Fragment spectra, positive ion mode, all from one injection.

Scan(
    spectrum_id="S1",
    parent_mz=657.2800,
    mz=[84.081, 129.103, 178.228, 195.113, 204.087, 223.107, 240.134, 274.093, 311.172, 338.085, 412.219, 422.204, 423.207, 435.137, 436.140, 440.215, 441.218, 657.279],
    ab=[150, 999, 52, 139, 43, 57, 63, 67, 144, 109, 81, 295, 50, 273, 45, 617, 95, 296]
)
Fragments with one fitting formula: 129.103 C6H13N2O+, 84.081 C5H10N+. Collision energy 25.

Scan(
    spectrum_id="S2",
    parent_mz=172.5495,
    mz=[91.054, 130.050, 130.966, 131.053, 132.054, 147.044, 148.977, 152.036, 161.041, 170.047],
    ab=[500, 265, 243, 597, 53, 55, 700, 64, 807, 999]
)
Likely inorganic or metal-containing ion. This scan alone may not settle the call. (p = 0.78). Collision energy 10.

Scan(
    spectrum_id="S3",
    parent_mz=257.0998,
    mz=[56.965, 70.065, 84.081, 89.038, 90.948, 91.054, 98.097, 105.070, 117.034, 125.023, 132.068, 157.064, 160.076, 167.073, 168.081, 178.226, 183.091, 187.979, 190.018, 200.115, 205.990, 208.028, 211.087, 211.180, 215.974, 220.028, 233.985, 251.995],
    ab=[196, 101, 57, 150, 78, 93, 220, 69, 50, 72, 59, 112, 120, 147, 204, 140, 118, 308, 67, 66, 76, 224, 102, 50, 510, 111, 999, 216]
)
Fragments with one fitting formula: 160.076 C10H10NO+, 105.070 C8H9+, 98.097 C6H12N+, 91.054 C7H7+, 89.038 C7H5+, 84.081 C5H10N+, 70.065 C4H8N+. Collision energy 50.

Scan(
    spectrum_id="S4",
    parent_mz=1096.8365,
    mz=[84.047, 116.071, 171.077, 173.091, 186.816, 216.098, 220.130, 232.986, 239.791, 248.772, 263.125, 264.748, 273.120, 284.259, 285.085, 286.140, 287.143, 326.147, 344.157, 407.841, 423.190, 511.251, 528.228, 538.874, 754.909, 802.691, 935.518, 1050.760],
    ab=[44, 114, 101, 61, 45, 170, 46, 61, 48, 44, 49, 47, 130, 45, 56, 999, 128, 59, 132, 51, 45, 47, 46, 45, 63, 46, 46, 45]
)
Fragments with one fitting formula: 171.077 C7H11N2O3+, 116.071 C5H10NO2+. Collision energy 20.

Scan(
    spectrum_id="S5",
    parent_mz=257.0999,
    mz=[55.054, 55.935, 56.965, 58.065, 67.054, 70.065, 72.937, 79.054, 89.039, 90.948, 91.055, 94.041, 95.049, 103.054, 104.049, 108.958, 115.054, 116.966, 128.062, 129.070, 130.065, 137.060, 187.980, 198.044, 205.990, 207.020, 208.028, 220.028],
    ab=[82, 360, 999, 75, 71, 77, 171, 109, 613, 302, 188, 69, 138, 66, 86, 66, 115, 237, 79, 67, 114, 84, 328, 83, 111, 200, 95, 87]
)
Fragments with one fitting formula: 130.065 C9H8N+, 129.070 C10H9+, 115.054 C9H7+, 104.049 C7H6N+, 103.054 C8H7+, 95.049 C6H7O+, 91.055 C7H7+, 89.039 C7H5+, 79.054 C6H7+, 70.065 C4H8N+, 67.054 C5H7+, 58.065 C3H8N+, 55.054 C4H7+. Collision energy 80.

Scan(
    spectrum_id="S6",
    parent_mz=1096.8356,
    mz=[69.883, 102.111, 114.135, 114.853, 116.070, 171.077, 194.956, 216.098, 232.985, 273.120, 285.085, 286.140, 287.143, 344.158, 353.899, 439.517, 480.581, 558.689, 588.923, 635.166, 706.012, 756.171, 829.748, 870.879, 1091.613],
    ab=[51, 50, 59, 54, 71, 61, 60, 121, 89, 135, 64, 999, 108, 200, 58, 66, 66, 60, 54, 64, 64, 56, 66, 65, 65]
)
Fragments with one fitting formula: 171.077 C7H11N2O3+, 116.070 C5H10NO2+. Collision energy 20.

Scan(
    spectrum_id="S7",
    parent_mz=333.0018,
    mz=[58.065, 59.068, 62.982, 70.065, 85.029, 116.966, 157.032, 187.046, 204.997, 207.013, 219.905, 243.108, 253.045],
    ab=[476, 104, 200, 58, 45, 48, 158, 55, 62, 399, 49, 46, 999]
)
Neutral losses: SO3 to 253.045. Fragments with one fitting formula: 70.065 C4H8N+, 58.065 C3H8N+. Collision energy 50.

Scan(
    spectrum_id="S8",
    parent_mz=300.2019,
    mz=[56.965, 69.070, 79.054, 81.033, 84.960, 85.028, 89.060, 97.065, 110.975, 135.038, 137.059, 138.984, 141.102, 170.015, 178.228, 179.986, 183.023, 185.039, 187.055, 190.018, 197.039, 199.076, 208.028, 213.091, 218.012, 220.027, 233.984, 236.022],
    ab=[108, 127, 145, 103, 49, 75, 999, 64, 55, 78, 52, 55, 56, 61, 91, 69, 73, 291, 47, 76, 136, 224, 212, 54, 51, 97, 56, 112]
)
Tentatively Hexaethylene glycol, OCCOCCOCCOCCOCCOCCO (C12H26O7, [M+NH4]+). This scan alone may not settle the call. (p = 0.58). Collision energy 50.
Candidates for C12H26O7 [M+NH4]+, with the chance of each: Hexaethylene glycol, OCCOCCOCCOCCOCCOCCO (0.58); none of these (0.42)
Peaks: 69.070 = C5H9+; 79.054 = C6H7+; 81.033 = C5H5O+; 85.028 = C4H5O2+; 89.060 = C4H9O2+; 97.065 = C6H9O+; 137.059 = C8H9O2+

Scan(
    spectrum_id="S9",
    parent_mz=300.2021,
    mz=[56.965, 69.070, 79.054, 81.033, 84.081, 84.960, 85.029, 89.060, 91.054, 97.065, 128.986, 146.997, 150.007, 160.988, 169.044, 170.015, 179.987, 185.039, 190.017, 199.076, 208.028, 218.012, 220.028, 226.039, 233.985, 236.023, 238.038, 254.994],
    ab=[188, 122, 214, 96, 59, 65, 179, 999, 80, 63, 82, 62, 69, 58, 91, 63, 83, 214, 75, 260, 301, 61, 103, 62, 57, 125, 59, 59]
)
Tentatively Hexaethylene glycol, OCCOCCOCCOCCOCCOCCO (C12H26O7, [M+NH4]+). This scan alone may not settle the call. (p = 0.58). Collision energy 50.
Candidates for C12H26O7 [M+NH4]+, with the chance of each: Hexaethylene glycol, OCCOCCOCCOCCOCCOCCO (0.58); none of these (0.42)
Peaks: 69.070 = C5H9+; 79.054 = C6H7+; 81.033 = C5H5O+; 85.029 = C4H5O2+; 89.060 = C4H9O2+; 91.054 = C7H7+; 97.065 = C6H9O+

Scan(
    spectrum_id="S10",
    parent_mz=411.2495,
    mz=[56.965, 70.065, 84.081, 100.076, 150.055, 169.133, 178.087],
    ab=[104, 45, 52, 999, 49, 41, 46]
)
Tentative formulas, best first: C21H35N2O6+, score 0.33. Fragments with one fitting formula: 100.076 C5H10NO+, 84.081 C5H10N+. Collision energy 60.

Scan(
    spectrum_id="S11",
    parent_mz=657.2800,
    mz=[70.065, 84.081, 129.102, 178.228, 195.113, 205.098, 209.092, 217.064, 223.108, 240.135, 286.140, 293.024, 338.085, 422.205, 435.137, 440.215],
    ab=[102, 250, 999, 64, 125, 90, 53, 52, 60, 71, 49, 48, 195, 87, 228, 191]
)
Fragments with one fitting formula: 129.102 C6H13N2O+, 84.081 C5H10N+, 70.065 C4H8N+. Collision energy 40.

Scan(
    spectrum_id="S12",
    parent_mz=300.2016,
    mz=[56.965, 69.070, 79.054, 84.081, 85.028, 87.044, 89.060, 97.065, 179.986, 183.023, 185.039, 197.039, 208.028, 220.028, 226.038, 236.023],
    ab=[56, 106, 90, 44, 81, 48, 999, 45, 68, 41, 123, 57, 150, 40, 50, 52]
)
Tentatively Hexaethylene glycol, OCCOCCOCCOCCOCCOCCO (C12H26O7, [M+NH4]+). This scan alone may not settle the call. (p = 0.58). Collision energy 50.
Candidates for C12H26O7 [M+NH4]+, with the chance of each: Hexaethylene glycol, OCCOCCOCCOCCOCCOCCO (0.58); none of these (0.42)
Peaks: 69.070 = C5H9+; 79.054 = C6H7+; 85.028 = C4H5O2+; 87.044 = C4H7O2+; 89.060 = C4H9O2+; 97.065 = C6H9O+

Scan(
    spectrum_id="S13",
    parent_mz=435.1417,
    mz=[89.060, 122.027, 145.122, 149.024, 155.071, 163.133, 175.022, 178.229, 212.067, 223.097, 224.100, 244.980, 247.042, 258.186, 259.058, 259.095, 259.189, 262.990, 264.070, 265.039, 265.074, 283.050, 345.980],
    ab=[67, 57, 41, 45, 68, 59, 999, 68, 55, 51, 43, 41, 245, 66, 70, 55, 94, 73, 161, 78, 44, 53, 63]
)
Fragments with one fitting formula: 163.133 C8H19O3+, 155.071 C8H11O3+, 89.060 C4H9O2+. Collision energy 25.

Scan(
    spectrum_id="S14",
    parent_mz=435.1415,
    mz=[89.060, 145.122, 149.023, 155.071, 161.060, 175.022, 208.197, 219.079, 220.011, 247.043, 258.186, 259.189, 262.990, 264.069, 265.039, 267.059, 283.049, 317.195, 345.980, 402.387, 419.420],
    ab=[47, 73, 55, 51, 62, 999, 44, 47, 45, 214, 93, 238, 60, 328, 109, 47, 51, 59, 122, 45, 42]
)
Fragments with one fitting formula: 155.071 C8H11O3+, 145.122 C8H17O2+. Collision energy 25.

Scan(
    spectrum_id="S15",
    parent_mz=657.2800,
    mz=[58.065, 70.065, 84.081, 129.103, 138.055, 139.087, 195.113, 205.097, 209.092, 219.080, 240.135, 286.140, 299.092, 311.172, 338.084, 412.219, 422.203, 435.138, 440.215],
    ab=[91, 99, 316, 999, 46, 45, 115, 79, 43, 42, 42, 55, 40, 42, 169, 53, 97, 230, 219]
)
Fragments with one fitting formula: 129.103 C6H13N2O+, 84.081 C5H10N+, 70.065 C4H8N+, 58.065 C3H8N+. Collision energy 40.

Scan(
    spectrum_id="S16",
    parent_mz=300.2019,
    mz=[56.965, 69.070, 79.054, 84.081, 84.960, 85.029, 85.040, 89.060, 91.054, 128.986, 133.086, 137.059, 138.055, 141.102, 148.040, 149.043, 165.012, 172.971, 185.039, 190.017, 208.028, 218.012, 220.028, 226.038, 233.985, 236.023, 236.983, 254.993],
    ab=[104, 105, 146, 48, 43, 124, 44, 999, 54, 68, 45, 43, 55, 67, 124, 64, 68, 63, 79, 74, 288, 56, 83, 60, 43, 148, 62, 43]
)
Tentatively Hexaethylene glycol, OCCOCCOCCOCCOCCOCCO (C12H26O7, [M+NH4]+). This scan alone may not settle the call. (p = 0.58). Collision energy 50.
Candidates for C12H26O7 [M+NH4]+, with the chance of each: Hexaethylene glycol, OCCOCCOCCOCCOCCOCCO (0.58); none of these (0.42)
Peaks: 69.070 = C5H9+; 79.054 = C6H7+; 85.029 = C4H5O2+; 89.060 = C4H9O2+; 91.054 = C7H7+; 133.086 = C6H13O3+; 137.059 = C8H9O2+

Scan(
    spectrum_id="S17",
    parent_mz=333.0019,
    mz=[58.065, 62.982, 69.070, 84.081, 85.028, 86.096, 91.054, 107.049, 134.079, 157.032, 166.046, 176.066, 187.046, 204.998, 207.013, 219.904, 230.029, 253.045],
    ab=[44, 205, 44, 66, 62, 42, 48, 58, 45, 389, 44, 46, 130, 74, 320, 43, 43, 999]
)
Neutral losses: SO3 to 253.045. Fragments with one fitting formula: 107.049 C7H7O+, 85.028 C4H5O2+, 84.081 C5H10N+. Collision energy 50.

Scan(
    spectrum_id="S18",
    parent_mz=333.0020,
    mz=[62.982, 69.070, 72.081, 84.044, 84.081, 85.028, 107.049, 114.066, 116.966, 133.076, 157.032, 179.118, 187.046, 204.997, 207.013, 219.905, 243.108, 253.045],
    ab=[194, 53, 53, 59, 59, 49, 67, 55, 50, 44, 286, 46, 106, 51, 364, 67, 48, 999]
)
Neutral losses: SO3 to 253.045. Fragments with one fitting formula: 114.066 C4H8N3O+, 107.049 C7H7O+, 84.081 C5H10N+, 84.044 C4H6NO+, 72.081 C4H10N+, 69.070 C5H9+. Collision energy 50.

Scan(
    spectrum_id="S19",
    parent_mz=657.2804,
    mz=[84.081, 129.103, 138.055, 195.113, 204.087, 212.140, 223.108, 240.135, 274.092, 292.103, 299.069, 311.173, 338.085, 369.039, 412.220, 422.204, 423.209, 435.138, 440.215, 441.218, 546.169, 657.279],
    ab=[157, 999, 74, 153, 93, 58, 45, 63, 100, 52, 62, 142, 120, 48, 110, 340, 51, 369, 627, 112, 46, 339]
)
Fragments with one fitting formula: 138.055 C7H8NO2+, 129.103 C6H13N2O+, 84.081 C5H10N+. Collision energy 25.

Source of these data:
Source given for the study: Homo sapiens
Title: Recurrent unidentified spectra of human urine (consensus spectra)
